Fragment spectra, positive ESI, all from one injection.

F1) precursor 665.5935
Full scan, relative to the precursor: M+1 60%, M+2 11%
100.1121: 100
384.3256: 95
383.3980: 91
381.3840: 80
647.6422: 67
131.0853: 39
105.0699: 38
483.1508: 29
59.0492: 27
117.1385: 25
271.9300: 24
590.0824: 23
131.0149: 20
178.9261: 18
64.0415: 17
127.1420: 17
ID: By mass alone: 131.0853 C10H11+, 117.1385 C6H17N2+, 105.0699 C8H9+, 100.1121 C6H14N+, 59.0492 C3H7O+. tR 754 s.

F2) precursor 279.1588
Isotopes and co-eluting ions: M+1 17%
149.0232: 100 C8H5O3+ (C8H18O lost)
80.9478: 9
71.0854: 5 C5H11+
223.0743: 5
219.0573: 5
57.0701: 3
212.9721: 3
235.8083: 3
233.1622: 2
ID: Likely formula C16H22O4 ([M+H]+, ion C16H23O4+). Class: Benzene and substituted derivatives. tR 709 s.
Possible structures for C16H22O4 [M+H]+ (probability): Dibutyl phthalate, CCCCOC(=O)c1ccccc1C(=O)OCCCC: 30%; Diisobutyl phthalate, CC(C)COC(=O)c1ccccc1C(=O)OCC(C)C: 17%; none of these: 53%

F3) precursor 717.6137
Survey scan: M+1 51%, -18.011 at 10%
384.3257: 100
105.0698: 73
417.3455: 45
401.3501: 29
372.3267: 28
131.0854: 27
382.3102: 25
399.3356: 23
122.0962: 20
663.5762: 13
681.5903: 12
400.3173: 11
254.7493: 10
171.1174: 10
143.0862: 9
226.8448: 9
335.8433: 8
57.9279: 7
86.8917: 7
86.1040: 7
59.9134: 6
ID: Mass differences fit 2 H2O to 681.5903. By mass alone: 171.1174 C13H15+, 143.0862 C11H11+, 131.0854 C10H11+, 122.0962 C8H12N+, 105.0698 C8H9+. Ranked ion formulas (unconfirmed): C44H81N2O5+, score 0.17. tR 716 s.

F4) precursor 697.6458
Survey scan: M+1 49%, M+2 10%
381.3835: 100 C24H49N2O+
100.1121: 86 C6H14N+
397.3784: 57 C24H49N2O2+
661.6208: 42 C42H81N2O3+ (2 H2O lost)
643.6108: 34 C42H79N2O2+ (3 H2O lost)
379.3660: 23 C24H47N2O+
228.0033: 22
667.0173: 21
351.2184: 20
191.1256: 18
364.3595: 17
317.7823: 16
390.7566: 15
244.9099: 15
ID: Likely formula C42H84N2O5 ([M+H]+, ion C42H85N2O5+). Class: Fatty Acyls. tR 724 s.
Possible structures for C42H84N2O5 [M+H]+ (probability): CCCCCCC(O)CCCCCCCCCCC(=O)NCCCCCCNC(=O)CCCCCCCCCCC(O)CCCCCCO (in silico): 16%; none of these: 84%

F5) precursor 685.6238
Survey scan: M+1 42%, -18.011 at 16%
386.3415: 100 C26H44NO+
384.3260: 58 C26H42NO+
105.0697: 50 C8H9+
131.0854: 15 C10H11+
401.3519: 15 C26H45N2O+
403.3663: 15 C26H47N2O+
117.0699: 12 C9H9+
122.0962: 10 C8H12N+
683.9247: 8
57.0136: 7
279.8087: 7
221.2050: 7
218.1014: 6
53.0759: 6
ID: Likely formula C44H80N2O3 ([M+H]+, ion C44H81N2O3+). Class: Fatty Acyls. tR 753 s.
Possible structures for C44H80N2O3 [M+H]+ (probability): CCCCCCCCCCCCCCCCCC(=O)NCc1cccc(CNC(=O)CCCCCCCCCCC(O)CCCCCC)c1: 30%; none of these: 70%

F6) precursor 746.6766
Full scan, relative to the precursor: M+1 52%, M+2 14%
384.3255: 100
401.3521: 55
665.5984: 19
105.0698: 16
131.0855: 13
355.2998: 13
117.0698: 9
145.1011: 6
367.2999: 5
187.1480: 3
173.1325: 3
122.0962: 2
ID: By mass alone: 145.1011 C11H13+, 131.0855 C10H11+, 117.0698 C9H9+, 105.0698 C8H9+. Ranked ion formulas (unconfirmed): C46H88N3O4+, score 0.28. tR 754 s.

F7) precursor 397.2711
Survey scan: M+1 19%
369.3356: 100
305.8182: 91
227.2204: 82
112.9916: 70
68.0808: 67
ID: Composition C21H42KO4+; not identified further. This ion alone may not settle the call. Much of the strong signal is not assigned to this ion. tR 732 s.

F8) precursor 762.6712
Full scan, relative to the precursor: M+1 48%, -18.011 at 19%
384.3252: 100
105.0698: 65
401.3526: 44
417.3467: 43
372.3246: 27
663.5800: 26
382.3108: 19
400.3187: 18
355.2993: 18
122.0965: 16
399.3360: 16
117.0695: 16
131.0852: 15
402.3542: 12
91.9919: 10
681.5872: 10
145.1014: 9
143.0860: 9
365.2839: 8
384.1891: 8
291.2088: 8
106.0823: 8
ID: By mass alone: 145.1014 C11H13+, 143.0860 C11H11+, 131.0852 C10H11+, 122.0965 C8H12N+, 117.0695 C9H9+, 105.0698 C8H9+. tR 742 s.

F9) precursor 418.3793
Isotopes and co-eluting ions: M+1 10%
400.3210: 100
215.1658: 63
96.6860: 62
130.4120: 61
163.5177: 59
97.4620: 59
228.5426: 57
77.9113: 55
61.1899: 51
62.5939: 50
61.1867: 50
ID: Best ion formula, uncertain: C24H50NO4+. What was isolated is the M+2 isotope of that ion. tR 722 s.

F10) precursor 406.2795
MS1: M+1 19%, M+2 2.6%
185.0809: 100 C9H13O4+
129.0181: 64 C5H5O4+
279.1505: 16
159.9810: 16
214.8214: 16
357.9997: 16
99.8693: 15
103.9022: 14
58.0007: 13
ID: Likely formula C20H36O7 ([M+NH4]+, ion C20H40NO7+). A better scan would help confirm this. tR 748 s.
Possible structures for C20H36O7 [M+NH4]+ (probability): CCCCCCOC(=O)C(O)(CC(=O)OCCCC)CC(=O)OCCCC: 25%; CCCCCCOC(=O)CC(O)(CC(=O)OCCCC)C(=O)OCCCC (in silico): 13%; tributyl 2-ethoxypropane-1,2,3-tricarboxylate, CCCCOC(=O)CC(CC(=O)OCCCC)(OCC)C(=O)OCCCC: 3%; none of these: 59%

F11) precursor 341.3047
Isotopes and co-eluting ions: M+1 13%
57.0700: 100 C4H9+
341.3051: 69 precursor
85.1012: 67 C6H13+
71.0854: 63 C5H11+
91.9921: 60
95.0859: 54 C7H11+
301.1506: 50
83.0855: 49 C6H11+
116.0703: 40
60.9373: 40
ID: Composition C21H41O3+; not identified further. tR 745 s.

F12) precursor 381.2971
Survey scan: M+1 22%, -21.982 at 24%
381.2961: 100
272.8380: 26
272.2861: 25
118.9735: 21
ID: Composition C21H42NaO4+; not identified further. This ion alone may not settle the call. tR 729 s.

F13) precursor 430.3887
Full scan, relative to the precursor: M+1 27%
60.0809: 100 C3H10N+
311.1658: 4
402.6826: 4
144.1515: 4
311.8121: 4
304.9575: 4
157.1477: 4
91.9915: 3
96.8659: 3
67.0904: 3
104.0170: 3
ID: Best ion formula, uncertain: C25H52NO4+. tR 733 s.

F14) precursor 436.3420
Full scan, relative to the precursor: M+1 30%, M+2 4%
149.0232: 100 C8H5O3+
167.0336: 13 C8H7O4+
71.0855: 13 C5H11+
57.0701: 8 C4H9+
ID: Likely formula C26H42O4 ([M+NH4]+, ion C26H46NO4+). tR 708 s.
Possible structures for C26H42O4 [M+NH4]+ (probability): Dinonyl phthalate, CCCCCCCCCOC(=O)c1ccccc1C(=O)OCCCCCCCCC: 11%; Octyl decyl phthalate, CCCCCCCCCCOC(=O)c1ccccc1C(=O)OCCCCCCCC: 5%; 1-O-heptyl 2-O-undecyl benzene-1,2-dicarboxylate, CCCCCCCCCCCOC(=O)c1ccccc1C(=O)OCCCCCCC: 4%; bis(2-ethylheptyl) benzene-1,2-dicarboxylate, CCCCCC(CC)COC(=O)c1ccccc1C(=O)OCC(CC)CCCCC: 3%; none of these: 77%

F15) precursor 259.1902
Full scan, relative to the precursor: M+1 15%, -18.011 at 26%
129.0545: 100 C6H9O3+ (C8H18O lost)
111.0440: 95 C6H7O2+ (C8H20O2 lost)
101.0597: 88 C5H9O2+ (C9H18O2 lost)
129.0184: 52
147.0652: 51 C6H11O4+ (C8H16 lost)
57.0699: 29 C4H9+
71.0854: 26 C5H11+ (C9H16O4 lost)
97.0696: 11
91.9979: 10
55.0543: 10 C4H7+
70.0935: 9
190.2100: 9
ID: Likely Mono(2-ethylhexyl) adipate, CCCCC(CC)COC(=O)CCCCC(=O)O or a close isomer (C14H26O4, [M+H]+). Class: Fatty Acyls. tR 728 s.
Possible structures for C14H26O4 [M+H]+ (probability): Mono(2-ethylhexyl) adipate, CCCCC(CC)COC(=O)CCCCC(=O)O: 40%; Diisobutyl adipate, CC(C)COC(=O)CCCCC(=O)OCC(C)C: 4%; none of these: 56%

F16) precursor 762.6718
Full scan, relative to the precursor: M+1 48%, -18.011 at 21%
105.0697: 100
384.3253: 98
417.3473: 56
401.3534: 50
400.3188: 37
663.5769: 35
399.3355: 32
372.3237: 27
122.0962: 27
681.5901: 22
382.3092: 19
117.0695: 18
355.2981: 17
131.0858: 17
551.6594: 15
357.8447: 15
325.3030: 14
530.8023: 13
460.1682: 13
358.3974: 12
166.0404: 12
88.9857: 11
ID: By mass alone: 131.0858 C10H11+, 122.0962 C8H12N+, 117.0695 C9H9+, 105.0697 C8H9+. tR 690 s.

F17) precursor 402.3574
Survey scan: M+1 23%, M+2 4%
147.0648: 100 C6H11O4+
129.0545: 89 C6H9O3+
111.0439: 81 C6H7O2+
349.2943: 59
368.8934: 54
373.1784: 54
249.9878: 50
71.0857: 48 C5H11+
184.1624: 47
184.1467: 47
52.0644: 42
ID: Best ion formula, uncertain: C23H48NO4+. Class: Fatty Acyls. tR 739 s.

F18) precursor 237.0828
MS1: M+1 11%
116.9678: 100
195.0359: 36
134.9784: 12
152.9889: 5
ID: Probably not a sample metabolite as such: calcium adduct ion, CaC8H21O3S+. tR 746 s.

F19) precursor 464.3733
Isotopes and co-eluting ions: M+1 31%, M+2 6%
74.0963: 100 C4H12N+
91.9909: 8
100.1212: 8
401.3228: 7
144.0735: 7
430.1626: 7
107.9635: 6
68.0825: 6
68.0967: 6
ID: Best ion formula, uncertain: C28H50NO4+. A better scan would help confirm this. tR 707 s.

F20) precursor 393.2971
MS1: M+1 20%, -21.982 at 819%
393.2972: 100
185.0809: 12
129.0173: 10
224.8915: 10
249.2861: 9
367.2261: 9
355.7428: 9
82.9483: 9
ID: Composition C22H42NaO4+; not identified further. This ion alone may not settle the call. tR 735 s.

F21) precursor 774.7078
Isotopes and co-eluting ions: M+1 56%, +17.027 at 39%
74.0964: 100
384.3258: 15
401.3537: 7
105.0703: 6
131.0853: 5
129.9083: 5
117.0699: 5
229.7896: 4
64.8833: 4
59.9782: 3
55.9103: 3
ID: By mass alone: 105.0703 C8H9+, 74.0964 C4H12N+. tR 753 s.

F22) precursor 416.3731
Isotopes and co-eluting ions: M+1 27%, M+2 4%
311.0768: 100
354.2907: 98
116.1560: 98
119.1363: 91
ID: Best ion formula, uncertain: C24H50NO4+. Much of the strong signal is not assigned to this ion. tR 729 s.

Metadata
Species: Homo sapiens
Instrument: Thermo Q Exactive Orbitrap
Genotype: wild type
Strain: A549
Time: 24 hours
Material: lung cancer cells
Method: reversed phase C30, positive mode
Run details: chromatography: Reversed phase; Phenomenex Kinetex C18 (150 x 2.1mm,2.6um)
Dataset: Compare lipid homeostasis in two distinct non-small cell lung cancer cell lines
